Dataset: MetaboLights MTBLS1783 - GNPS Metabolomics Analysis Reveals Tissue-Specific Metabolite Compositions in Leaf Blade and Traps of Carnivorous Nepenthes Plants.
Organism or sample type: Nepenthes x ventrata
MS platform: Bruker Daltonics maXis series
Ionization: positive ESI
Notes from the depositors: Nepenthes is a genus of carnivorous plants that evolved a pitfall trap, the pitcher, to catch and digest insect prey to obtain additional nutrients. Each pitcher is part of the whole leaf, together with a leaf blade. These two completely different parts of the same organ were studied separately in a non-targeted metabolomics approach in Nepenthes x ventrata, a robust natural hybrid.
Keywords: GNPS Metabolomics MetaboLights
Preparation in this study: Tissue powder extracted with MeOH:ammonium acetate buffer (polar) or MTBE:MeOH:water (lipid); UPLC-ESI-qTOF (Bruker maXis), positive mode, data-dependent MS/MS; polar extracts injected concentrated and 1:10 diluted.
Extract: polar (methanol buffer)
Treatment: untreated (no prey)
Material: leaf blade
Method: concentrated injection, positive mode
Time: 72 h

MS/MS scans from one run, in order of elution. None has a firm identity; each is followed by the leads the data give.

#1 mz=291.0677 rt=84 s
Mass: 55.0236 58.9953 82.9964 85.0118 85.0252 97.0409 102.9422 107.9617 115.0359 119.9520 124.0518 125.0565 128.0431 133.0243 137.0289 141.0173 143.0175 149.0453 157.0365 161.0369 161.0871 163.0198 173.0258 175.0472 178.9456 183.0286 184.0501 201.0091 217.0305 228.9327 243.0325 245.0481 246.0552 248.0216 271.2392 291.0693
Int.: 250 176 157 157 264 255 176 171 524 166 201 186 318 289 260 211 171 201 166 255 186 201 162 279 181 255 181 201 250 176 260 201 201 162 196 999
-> Best ion formula, uncertain: C9H16NaO9+. This scan alone may not settle the call.

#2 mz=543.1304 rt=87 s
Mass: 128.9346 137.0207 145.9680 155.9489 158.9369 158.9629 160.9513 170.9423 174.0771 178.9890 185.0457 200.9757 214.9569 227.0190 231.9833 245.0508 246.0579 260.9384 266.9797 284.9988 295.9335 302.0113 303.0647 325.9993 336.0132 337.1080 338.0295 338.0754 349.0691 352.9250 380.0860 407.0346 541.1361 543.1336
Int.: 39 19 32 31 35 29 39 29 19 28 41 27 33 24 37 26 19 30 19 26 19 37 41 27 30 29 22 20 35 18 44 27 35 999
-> Best ion formula, uncertain: C21H28NaO15+. This scan alone may not settle the call.

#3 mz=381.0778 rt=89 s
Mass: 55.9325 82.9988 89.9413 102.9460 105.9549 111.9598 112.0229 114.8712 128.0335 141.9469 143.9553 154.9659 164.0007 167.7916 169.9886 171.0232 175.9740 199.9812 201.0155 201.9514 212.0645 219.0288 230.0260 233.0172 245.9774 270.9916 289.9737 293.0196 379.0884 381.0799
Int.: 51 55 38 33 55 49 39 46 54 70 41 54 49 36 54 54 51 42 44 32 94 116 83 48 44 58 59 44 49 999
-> Best ion formula, uncertain: C15H18NaO10+. This scan alone may not settle the call.

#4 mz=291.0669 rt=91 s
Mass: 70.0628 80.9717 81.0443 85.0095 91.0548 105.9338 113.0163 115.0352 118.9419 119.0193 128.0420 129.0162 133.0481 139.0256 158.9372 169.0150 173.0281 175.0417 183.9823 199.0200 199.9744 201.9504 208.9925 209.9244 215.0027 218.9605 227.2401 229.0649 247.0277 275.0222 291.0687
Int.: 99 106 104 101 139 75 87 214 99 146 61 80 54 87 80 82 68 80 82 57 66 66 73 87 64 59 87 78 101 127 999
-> Best ion formula, uncertain: C9H16NaO9+. This scan alone may not settle the call.

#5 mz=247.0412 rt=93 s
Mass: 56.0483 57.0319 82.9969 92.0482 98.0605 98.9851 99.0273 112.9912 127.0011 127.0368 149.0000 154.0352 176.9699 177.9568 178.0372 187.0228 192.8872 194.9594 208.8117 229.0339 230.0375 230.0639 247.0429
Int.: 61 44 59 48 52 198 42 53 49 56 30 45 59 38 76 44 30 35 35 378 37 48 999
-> Ion formula C7H12NaO8+; adduct and structure open. This ion alone may not settle the call.

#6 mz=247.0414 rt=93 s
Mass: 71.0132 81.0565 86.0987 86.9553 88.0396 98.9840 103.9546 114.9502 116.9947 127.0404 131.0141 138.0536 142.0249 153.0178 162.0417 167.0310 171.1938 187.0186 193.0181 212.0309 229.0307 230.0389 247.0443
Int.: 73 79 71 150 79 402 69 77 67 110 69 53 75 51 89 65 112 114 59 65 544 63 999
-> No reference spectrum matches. Formula: undetermined. Precursor loses H2O to 229.0307. Small ions: 71.0132 C3H3O2+.

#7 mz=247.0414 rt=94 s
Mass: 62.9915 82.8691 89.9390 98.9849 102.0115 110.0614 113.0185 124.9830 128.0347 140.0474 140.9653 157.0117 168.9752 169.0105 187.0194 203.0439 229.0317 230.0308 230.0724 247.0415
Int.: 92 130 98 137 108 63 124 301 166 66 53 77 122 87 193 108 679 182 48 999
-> Ion formula C7H12NaO8+; adduct and structure open. This ion alone may not settle the call.

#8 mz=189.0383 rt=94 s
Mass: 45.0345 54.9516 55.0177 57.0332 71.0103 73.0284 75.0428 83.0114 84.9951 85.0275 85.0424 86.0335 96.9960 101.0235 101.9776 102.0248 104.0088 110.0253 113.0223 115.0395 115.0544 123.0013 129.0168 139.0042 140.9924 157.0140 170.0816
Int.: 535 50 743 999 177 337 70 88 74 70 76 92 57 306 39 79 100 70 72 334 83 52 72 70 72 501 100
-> Ion C7H9O6+, likely [M+H]+ of C7H8O6; structure open. This scan alone may not settle the call. Estimated probability 0.85.
Ranked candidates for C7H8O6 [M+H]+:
  COC(=O)C(O)C1OC(=O)C=C1O (0.07)
  COC(=O)C1OC(=O)C(O)=C1OC (in silico) (0.06)
  methyl 5-hydroxy-3,4-dioxooxane-2-carboxylate, COC(=O)C1OCC(O)C(=O)C1=O (0.05)
  not listed (0.82)
Peak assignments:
  115.0395 C5H7O3+ (loss of C2H2O3)
  113.0223 C5H5O3+ (loss of C2H4O3)
  101.0235 C4H5O3+ (loss of C3H4O3)
  85.0275 C4H5O2+ (loss of C3H4O4)
  73.0284 C3H5O2+ (loss of C4H4O4)
  57.0332 C3H5O+ (loss of C4H4O5)
  55.0177 C3H3O+ (loss of C4H6O5)

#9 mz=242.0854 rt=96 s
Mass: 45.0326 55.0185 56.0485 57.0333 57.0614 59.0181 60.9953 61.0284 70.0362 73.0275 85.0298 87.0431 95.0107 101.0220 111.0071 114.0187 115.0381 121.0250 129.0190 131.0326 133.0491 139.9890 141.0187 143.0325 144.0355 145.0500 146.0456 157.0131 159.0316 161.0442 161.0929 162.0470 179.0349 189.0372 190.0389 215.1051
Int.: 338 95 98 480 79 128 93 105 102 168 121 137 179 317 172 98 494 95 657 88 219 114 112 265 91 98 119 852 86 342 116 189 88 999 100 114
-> Ion C7H16NO8+, likely [M+NH4]+ of C7H12O8; structure open. Estimated probability 0.95.
Peak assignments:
  161.0442 C6H9O5+ (loss of CH7NO3)
  157.0131 C6H5O5+ (loss of CH11NO3)
  145.0500 C6H9O4+ (loss of CH7NO4)
  143.0325 C6H7O4+ (loss of CH9NO4)
  141.0187 C6H5O4+ (loss of CH11NO4)
  133.0491 C5H9O4+ (loss of C2H7NO4)
  131.0326 C5H7O4+ (loss of C2H9NO4)
  115.0381 C5H7O3+ (loss of C2H9NO5)
  111.0071 C5H3O3+ (loss of C2H13NO5)
  87.0431 C4H7O2+ (loss of C3H9NO6)
  73.0275 C3H5O2+ (loss of C4H11NO6)
  61.0284 C2H5O2+ (loss of C5H11NO6)
  57.0333 C3H5O+ (loss of C4H11NO7)
  55.0185 C3H3O+ (loss of C4H13NO7)
  45.0326 C2H5O+ (loss of C5H11NO7)

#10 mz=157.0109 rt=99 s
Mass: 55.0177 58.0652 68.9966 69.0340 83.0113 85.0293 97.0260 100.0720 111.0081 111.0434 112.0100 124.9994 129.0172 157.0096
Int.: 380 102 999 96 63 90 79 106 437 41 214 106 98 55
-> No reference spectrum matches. Formula: undetermined. Small ions: 55.0177 C3H3O+.

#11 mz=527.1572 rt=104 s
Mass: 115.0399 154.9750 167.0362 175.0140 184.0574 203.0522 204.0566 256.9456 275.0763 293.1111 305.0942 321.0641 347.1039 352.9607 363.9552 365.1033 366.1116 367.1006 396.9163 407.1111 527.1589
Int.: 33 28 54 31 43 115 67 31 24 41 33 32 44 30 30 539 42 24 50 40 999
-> Ion C18H32NaO16+, likely [M+Na]+ of C18H32O16; structure open. Likely class: Organooxygen compounds. Estimated probability 0.80.
Ranked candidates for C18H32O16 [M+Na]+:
  Melezitose, OCC1OC(OC2C(O)C(CO)OC2(CO)OC2OC(CO)C(O)C(O)C2O)C(O)C(O)C1O (0.17)
  not listed (0.83)
Peak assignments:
  527.1589 C18H32NaO16+ (precursor)
  365.1033 C12H22NaO11+ (loss of C6H10O5)
  321.0641 C8H17O13+
  275.0763 C11H15O8+
  204.0566 C15H8O+•
  203.0522 C6H12NaO6+

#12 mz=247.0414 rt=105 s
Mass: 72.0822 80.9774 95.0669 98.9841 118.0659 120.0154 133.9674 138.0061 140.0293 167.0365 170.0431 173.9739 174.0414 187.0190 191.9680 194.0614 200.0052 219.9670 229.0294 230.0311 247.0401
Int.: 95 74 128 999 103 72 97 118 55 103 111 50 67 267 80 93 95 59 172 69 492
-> Ion formula C7H12NaO8+; adduct and structure open. This ion alone may not settle the call.

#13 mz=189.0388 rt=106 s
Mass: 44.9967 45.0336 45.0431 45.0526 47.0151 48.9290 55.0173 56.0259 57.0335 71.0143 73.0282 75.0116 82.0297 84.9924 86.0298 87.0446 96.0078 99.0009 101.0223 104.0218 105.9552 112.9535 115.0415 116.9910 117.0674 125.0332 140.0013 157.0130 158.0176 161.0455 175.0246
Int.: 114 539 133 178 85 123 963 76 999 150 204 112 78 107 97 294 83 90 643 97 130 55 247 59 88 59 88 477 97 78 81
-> Ion C7H9O6+, likely [M+H]+ of C7H8O6; structure open. Estimated probability 0.90.
Ranked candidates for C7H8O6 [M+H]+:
  5-(1-hydroxy-2-methoxyethyl)oxolane-2,3,4-trione, COCC(O)C1OC(=O)C(=O)C1=O (0.05)
  COC1=C(O)C(=O)OC1C(=O)CO (in silico) (0.04)
  COC(=O)C1OC(=O)C(O)=C1OC (in silico) (0.04)
  not listed (0.87)
Peak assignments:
  157.0130 C6H5O5+ (loss of CH4O)
  101.0223 C4H5O3+ (loss of C3H4O3)
  87.0446 C4H7O2+ (loss of C3H2O4)
  84.9924 C3HO3+ (loss of C4H8O3)
  73.0282 C3H5O2+ (loss of C4H4O4)
  57.0335 C3H5O+ (loss of C4H4O5)
  55.0173 C3H3O+ (loss of C4H6O5)
  45.0336 C2H5O+ (loss of C5H4O5)
  44.9967 CHO2+ (loss of C6H8O4)

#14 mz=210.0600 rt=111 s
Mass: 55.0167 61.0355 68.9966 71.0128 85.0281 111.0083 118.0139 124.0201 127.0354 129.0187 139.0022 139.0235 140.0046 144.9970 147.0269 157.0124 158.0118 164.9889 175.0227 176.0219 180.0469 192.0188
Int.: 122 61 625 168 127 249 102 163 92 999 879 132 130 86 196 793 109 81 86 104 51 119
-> [M+NH4]+ of C6H8O7, probably Citric acid, O=C(O)CC(O)(CC(=O)O)C(=O)O. Likely class: Carboxylic acids and derivatives. Estimated probability 0.80.
Ranked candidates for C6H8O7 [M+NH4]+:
  Citric acid, O=C(O)CC(O)(CC(=O)O)C(=O)O (0.80)
  not listed (0.20)
Peak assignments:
  175.0227 C6H7O6+ (loss of H2O + NH3)
  157.0124 C6H5O5+ (loss of 2 H2O + NH3)
  139.0235 C3H7O6+ (loss of C3H5NO)
  129.0187 C5H5O4+ (loss of CH7NO3)
  111.0083 C5H3O3+ (loss of CH9NO4)
  85.0281 C4H5O2+ (loss of C2H7NO5)
  71.0128 C3H3O2+ (loss of C3H9NO5)
  68.9966 C3HO2+ (loss of C3H11NO5)

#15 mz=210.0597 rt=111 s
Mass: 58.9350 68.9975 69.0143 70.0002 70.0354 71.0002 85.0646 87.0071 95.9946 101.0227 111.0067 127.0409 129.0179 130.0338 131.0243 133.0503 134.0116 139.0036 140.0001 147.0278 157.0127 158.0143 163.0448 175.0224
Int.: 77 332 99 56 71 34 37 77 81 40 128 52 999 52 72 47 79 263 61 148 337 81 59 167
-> Tentatively Citric acid, O=C(O)CC(O)(CC(=O)O)C(=O)O (C6H8O7, [M+NH4]+). This scan alone may not settle the call. Estimated probability 0.53.
Ranked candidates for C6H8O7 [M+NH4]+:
  Citric acid, O=C(O)CC(O)(CC(=O)O)C(=O)O (0.53)
  not listed (0.47)
Peak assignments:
  175.0224 C6H7O6+ (loss of H2O + NH3)
  157.0127 C6H5O5+ (loss of 2 H2O + NH3)
  147.0278 C5H7O5+ (loss of CH5NO2)
  129.0179 C5H5O4+ (loss of CH7NO3)
  111.0067 C5H3O3+ (loss of CH9NO4)
  101.0227 C4H5O3+ (loss of C2H7NO4)
  87.0071 C3H3O3+ (loss of C3H9NO4)
  68.9975 C3HO2+ (loss of C3H11NO5)

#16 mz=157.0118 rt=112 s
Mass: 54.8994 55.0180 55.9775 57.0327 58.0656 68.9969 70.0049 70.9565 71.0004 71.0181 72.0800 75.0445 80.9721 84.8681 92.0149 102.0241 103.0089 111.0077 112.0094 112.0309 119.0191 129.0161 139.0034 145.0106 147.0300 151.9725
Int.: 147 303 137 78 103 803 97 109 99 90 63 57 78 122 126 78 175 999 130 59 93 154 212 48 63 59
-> Ion C6H5O5+, likely [M+H]+ of C6H4O5; structure open. This scan alone may not settle the call. Estimated probability 0.91.
Ranked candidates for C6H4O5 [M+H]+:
  4-hydroxy-6-oxopyran-2-carboxylic acid, O=C(O)c1cc(O)cc(=O)o1 (0.08)
  2-hydroxy-6-oxopyran-4-carboxylic acid, O=C(O)c1cc(O)oc(=O)c1 (0.08)
  4-hydroxy-6-oxopyran-3-carboxylic acid, O=C(O)c1coc(=O)cc1O (0.05)
  not listed (0.79)
Peak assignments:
  111.0077 C5H3O3+ (loss of CH2O2)
  68.9969 C3HO2+ (loss of C3H4O3)
  57.0327 C3H5O+ (loss of C3O4)
  55.0180 C3H3O+ (loss of C3H2O4)
